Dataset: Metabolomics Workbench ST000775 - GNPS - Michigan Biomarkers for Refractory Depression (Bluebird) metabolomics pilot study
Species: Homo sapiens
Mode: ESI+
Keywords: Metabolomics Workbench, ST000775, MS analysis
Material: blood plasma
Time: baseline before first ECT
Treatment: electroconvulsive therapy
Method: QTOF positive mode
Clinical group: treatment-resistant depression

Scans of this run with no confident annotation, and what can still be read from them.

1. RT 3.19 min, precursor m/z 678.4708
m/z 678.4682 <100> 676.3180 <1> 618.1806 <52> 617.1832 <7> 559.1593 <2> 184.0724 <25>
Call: Ion formula probably C35H69NO9P+.

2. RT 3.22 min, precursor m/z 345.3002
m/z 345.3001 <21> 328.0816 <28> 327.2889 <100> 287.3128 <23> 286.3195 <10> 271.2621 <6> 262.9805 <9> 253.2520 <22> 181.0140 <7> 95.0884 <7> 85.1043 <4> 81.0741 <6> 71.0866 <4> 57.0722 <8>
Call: Ion C20H41O4+, likely [M+H]+ of C20H40O4; structure open. This scan alone may not settle the call. Estimated probability 0.77.
Peak formulas, by exact mass: 71.0866 C5H11+; 253.2520 C17H33O+; 271.2621 C17H35O2+; 327.2889 C20H39O3+; 345.3001 C20H41O4+ (precursor)

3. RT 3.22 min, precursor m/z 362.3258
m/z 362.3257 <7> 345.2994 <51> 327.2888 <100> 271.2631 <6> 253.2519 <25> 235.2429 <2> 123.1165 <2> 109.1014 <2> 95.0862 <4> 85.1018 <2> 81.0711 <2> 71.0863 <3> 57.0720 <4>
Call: Probably MG 17:0, C20H40O4, as [M+NH4]+. Estimated probability 0.83.
Peak formulas, by exact mass: 253.2519 C17H33O+; 271.2631 C17H35O2+; 327.2888 C20H39O3+; 345.2994 C20H41O4+; 362.3257 C20H44NO4+ (precursor)

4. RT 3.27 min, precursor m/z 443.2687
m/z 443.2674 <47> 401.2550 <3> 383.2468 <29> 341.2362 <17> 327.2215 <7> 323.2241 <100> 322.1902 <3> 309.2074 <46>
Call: Tentative formulas, best first: C29H35N2O2+ (85% of fragment height).

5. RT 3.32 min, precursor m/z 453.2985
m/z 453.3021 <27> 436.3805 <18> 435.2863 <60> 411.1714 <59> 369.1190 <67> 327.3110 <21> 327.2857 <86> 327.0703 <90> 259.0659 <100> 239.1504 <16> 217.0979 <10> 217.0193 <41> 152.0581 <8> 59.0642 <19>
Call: Ion formula probably C22H46O7P+. This scan alone may not settle the call.

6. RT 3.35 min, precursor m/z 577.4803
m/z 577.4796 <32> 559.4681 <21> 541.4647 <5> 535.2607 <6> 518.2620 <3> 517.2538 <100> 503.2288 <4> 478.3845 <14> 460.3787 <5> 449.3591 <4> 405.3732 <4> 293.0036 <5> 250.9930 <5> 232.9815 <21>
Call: Ion formula probably C36H65O5+. This scan alone may not settle the call. Much of the strong signal is not assigned to this ion.

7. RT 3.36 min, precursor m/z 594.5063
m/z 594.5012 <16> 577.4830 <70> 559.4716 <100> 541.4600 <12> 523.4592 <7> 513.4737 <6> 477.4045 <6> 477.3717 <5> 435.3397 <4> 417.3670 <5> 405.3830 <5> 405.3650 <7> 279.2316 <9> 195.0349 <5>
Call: Ion C36H68NO5+, likely [M+NH4]+ of C36H64O5; structure open. Estimated probability 0.84.
Peak formulas, by exact mass: 279.2316 C18H31O2+; 541.4600 C36H61O3+; 559.4716 C36H63O4+; 577.4830 C36H65O5+

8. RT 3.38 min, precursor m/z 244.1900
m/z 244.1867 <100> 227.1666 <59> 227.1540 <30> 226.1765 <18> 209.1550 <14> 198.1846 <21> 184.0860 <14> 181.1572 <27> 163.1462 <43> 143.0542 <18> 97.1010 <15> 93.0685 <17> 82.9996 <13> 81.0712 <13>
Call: Losses from the precursor: H2O + NH3 to 209.1550, CH2O2 to 198.1846. Low-mass fragments fit 97.1010 C7H13+.

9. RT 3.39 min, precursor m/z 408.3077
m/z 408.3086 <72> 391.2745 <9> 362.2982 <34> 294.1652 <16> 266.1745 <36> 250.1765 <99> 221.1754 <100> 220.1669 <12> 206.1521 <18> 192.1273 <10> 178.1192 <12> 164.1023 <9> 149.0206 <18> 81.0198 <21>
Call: Ion formula probably C22H43NNaO4+. Another ion of the same compound would help confirm this. Estimated probability 0.73.
Peak formulas, by exact mass: 206.1521 C11H21NNaO+; 220.1669 C12H23NNaO+; 221.1754 C11H25O4+; 250.1765 C13H25NNaO2+; 266.1745 C13H25NNaO3+; 408.3086 C22H43NNaO4+ (precursor)

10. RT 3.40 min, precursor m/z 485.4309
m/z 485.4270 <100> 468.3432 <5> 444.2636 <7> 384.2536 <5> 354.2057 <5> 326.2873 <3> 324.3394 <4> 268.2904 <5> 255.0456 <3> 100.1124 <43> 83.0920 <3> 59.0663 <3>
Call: Tentative formulas, best first: C28H57N2O4+ (38% of fragment height). Low-mass fragments fit 100.1124 C6H14N+.

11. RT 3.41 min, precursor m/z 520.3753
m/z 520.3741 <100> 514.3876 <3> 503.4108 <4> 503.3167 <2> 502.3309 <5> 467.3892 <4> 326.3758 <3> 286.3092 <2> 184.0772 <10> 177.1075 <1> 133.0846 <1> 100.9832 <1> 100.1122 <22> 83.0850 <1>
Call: Low-mass fragments fit 100.1122 C6H14N+, 83.0850 C6H11+.

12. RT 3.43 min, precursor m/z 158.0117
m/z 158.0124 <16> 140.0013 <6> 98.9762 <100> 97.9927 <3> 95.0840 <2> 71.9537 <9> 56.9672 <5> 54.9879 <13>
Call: Reads as inorganic or metal-containing ion. Estimated probability 0.80.

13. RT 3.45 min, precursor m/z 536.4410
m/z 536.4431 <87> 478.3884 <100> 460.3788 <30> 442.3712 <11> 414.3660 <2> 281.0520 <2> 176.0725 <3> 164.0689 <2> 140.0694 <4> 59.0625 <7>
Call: Tentative formulas, best first: C31H58N3O4+ (60% of fragment height).

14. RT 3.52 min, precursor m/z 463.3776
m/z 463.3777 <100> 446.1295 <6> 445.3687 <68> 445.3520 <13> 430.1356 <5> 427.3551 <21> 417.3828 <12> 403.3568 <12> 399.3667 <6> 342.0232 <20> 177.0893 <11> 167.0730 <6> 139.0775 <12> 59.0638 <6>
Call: Ion C29H51O4+, likely [M+H]+ of C29H50O4; structure open. This scan alone may not settle the call. Estimated probability 0.82.
Chance of each structure for C29H50O4 [M+H]+: CC1=C(C)C(=O)C2(CCC(C)(O)CCCC(C)CCCC(C)CCCC(C)C)OC2(C)C1=O 0.11; Alpha-Tocospiro A, CC(=O)C1(O)C(C)=C(C)C(=O)C12CCC(C)(CCCC(C)CCCC(C)CCCC(C)C)O2 0.10; CC1=C(CCC(C)(O)CCCC(C)CCCC(C)CCCC(C)C)C(=O)C2(C)OC2(C)C1=O 0.10; CC(=O)C12OC(C)(CCCC(C)CCCC(C)CCCC(C)C)CCC1(O)C(=O)C(C)=C2C 0.05; CC1=C2CCC(C)(CCCC(C)CCCC(C)CCCC(C)C)OC23OC3(C)C(C)(O)C1=O 0.03; none of these 0.61
Peak formulas, by exact mass: 403.3568 C27H47O2+; 427.3551 C29H47O2+; 445.3687 C29H49O3+; 463.3777 C29H51O4+ (precursor)

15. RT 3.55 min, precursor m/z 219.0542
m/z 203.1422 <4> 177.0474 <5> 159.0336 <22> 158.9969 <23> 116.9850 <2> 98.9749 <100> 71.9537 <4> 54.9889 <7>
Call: Reads as metal adduct ion. Estimated probability 0.60.

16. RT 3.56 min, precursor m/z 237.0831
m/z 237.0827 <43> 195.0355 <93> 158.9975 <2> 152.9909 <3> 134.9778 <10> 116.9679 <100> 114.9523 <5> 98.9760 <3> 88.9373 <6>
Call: Probably not a sample metabolite as such: calcium adduct ion, CaC8H21O3S+. Estimated probability 0.93.

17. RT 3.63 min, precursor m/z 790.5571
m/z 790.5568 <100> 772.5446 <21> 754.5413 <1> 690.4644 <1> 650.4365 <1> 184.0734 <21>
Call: Ion formula probably C42H81NO10P+.

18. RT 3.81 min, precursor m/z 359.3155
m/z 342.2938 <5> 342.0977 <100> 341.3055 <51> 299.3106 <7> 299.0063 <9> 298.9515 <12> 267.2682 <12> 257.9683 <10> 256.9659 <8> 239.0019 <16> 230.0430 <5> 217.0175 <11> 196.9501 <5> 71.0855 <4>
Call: Ion formula probably C21H43O4+.

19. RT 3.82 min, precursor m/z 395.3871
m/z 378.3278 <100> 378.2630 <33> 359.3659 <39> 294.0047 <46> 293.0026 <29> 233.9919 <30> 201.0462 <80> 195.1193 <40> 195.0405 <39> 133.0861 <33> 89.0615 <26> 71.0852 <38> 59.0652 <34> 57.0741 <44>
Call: Low-mass fragments fit 71.0852 C5H11+.

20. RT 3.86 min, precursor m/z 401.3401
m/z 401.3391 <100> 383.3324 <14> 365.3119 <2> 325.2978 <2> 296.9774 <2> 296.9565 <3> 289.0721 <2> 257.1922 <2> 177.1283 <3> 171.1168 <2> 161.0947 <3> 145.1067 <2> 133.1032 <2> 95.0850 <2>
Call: Ion C27H45O2+, likely [M+H]+ of C27H44O2; structure open. Class: Steroids and steroid derivatives. Estimated probability 0.73.
Chance of each structure for C27H44O2 [M+H]+: alfacalcidol, C=C1C(=CC=C2CCCC3(C)C2CCC3C(C)CCCC(C)C)CC(O)CC1O 0.27; 7alpha-Hydroxy-4-cholesten-3-one, CC(C)CCCC(C)C1CCC2C3C(O)C=C4CC(=O)CCC4(C)C3CCC12C 0.07; CC(C)CCCC(C)C1CCC2(O)C3=CC(=O)C4CCCCC4(C)C3CCC12C 0.06; none of these 0.60
Peak formulas, by exact mass: 95.0850 C7H11+; 171.1168 C13H15+; 177.1283 C12H17O+; 257.1922 C18H25O+; 383.3324 C27H43O+; 401.3391 C27H45O2+ (precursor)

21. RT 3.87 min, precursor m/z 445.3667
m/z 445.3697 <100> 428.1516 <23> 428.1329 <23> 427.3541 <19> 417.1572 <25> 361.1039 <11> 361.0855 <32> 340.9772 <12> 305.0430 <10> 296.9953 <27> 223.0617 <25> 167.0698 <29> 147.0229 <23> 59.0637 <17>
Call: Ion formula probably C29H49O3+.

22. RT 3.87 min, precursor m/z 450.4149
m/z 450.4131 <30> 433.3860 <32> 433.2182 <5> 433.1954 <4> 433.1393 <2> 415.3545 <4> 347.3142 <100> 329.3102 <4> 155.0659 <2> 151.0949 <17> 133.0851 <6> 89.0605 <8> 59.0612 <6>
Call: Ion C25H56NO5+, likely [M+NH4]+ of C25H52O5; structure open. This scan alone may not settle the call. Estimated probability 0.71.
Peak formulas, by exact mass: 347.3142 C20H43O4+; 450.4131 C25H56NO5+ (precursor)

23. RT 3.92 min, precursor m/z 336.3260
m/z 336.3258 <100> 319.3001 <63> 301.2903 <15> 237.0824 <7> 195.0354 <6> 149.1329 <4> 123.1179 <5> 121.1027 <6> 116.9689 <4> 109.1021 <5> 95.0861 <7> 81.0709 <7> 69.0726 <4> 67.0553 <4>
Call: Ion formula probably C22H42NO+. Estimated probability 0.68.
Peak formulas, by exact mass: 67.0553 C5H7+; 81.0709 C6H9+; 95.0861 C7H11+; 109.1021 C8H13+; 123.1179 C9H15+; 149.1329 C11H17+; 301.2903 C22H37+; 319.3001 C22H39O+; 336.3258 C22H42NO+ (precursor)

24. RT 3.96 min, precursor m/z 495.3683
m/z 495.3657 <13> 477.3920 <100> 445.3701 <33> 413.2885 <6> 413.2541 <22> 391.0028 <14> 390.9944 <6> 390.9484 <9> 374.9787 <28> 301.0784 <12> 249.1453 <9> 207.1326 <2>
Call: Ion formula probably C29H51O6+. Another ion of the same compound would help confirm this. Much of the strong signal is not assigned to this ion.

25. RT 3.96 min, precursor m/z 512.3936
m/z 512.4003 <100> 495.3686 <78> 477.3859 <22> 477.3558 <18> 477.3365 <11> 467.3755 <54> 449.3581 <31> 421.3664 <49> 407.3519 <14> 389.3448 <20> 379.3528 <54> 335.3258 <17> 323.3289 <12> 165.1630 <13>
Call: Losses from the precursor: NH3 to 495.3686, CH3NO to 467.3755.

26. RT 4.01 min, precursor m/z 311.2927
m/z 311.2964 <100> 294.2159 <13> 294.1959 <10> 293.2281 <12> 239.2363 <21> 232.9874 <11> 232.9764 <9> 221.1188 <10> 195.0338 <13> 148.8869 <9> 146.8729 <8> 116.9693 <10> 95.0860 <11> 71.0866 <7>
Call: Composition C20H39O2+; not identified further.

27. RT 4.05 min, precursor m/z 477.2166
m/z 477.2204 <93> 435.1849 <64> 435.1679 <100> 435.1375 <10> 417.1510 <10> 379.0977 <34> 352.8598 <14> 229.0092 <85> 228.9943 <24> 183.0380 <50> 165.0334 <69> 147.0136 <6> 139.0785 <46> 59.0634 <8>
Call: Ion formula probably C22H39O7P2+. This scan alone may not settle the call.

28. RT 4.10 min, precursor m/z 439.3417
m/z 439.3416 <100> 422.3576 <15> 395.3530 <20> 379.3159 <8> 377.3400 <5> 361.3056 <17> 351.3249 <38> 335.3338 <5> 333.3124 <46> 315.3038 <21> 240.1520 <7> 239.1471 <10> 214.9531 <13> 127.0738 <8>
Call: Losses from the precursor: CO2 to 395.3530.

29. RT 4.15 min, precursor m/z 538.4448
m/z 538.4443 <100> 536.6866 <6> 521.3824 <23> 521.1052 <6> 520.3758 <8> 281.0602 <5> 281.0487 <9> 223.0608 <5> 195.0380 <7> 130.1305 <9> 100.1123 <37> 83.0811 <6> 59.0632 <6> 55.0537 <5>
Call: Low-mass fragments fit 100.1123 C6H14N+, 55.0537 C4H7+.
